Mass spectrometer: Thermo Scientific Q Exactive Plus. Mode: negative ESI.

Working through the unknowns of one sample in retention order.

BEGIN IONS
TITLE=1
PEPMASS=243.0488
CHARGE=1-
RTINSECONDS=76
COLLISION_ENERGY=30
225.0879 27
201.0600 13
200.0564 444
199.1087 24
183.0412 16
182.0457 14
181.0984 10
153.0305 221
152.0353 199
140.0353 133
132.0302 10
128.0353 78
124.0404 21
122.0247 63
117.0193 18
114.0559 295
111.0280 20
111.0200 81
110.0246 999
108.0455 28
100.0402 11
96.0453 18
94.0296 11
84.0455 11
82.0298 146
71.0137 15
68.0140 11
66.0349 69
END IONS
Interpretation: Best ion formula, uncertain: C8H12NaO7-. Another ion of the same compound would help confirm this. Some main peaks are unassigned, so the spectrum may be mixed. The spectrum may be mixed.

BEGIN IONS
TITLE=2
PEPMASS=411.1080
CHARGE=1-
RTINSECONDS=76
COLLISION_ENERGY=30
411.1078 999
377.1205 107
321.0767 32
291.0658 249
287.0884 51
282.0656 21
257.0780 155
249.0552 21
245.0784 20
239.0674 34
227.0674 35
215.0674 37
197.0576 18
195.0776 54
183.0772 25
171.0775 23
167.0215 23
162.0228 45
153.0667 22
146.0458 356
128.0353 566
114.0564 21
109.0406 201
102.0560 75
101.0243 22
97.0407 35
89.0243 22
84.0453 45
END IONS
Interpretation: Precursor loses H2S to 377.1205. Tentative formulas, best first: C16H20N4O7P- (score 0.43, explains 94%); C14H23N2O10S- (score 0.36, explains 97%). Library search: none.

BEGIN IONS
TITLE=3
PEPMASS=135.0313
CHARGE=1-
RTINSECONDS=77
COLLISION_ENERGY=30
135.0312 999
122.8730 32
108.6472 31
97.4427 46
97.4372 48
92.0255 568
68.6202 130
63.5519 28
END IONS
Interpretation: The ion is C5H3N4O-. This scan alone may not settle the call.
Assigned peaks: 135.0312: C5H3N4O- (precursor); 92.0255: C4H2N3- loss of HNCO

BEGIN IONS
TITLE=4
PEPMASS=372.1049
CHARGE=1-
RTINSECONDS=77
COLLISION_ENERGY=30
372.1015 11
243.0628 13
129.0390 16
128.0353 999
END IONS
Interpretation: C14H18N3O9-; most likely C14H19N3O9 as [M-H]-. No structure assigned. This scan alone may not settle the call.
Assigned peaks: 372.1015: C14H18N3O9- (precursor); 128.0353: C5H6NO3-

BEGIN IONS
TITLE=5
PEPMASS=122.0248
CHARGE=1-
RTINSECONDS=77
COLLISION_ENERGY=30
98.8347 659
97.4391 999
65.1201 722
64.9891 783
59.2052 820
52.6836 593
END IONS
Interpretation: Best ion formula, uncertain: C6H4NO2-. This scan alone may not settle the call. Some main peaks are unassigned, so the spectrum may be mixed.

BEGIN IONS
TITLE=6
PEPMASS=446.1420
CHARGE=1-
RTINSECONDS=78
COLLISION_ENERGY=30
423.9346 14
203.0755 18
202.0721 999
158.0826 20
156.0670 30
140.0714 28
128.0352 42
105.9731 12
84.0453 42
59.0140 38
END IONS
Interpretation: Tentative formulas, best first: C26H21FNO5- (score 0.30, explains 91%). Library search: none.

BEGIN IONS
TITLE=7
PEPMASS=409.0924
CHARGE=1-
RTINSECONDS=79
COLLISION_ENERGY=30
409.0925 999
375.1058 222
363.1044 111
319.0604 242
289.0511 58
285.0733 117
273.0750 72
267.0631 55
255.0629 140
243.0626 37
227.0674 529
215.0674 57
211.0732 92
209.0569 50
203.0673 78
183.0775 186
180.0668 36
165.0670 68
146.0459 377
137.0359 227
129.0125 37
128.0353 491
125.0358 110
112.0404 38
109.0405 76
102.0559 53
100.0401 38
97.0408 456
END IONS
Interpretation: Tentative formulas, best first: C16H18N4O7P- (score 0.33, explains 90%). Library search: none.

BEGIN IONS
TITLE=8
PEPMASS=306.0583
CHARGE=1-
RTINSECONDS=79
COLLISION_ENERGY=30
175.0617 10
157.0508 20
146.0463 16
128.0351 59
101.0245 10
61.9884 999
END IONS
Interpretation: Tentative formulas, best first: C9H12N3O9- (score 0.81, explains 100%); C15H10F2NO4- (score 0.17, explains 94%). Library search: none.
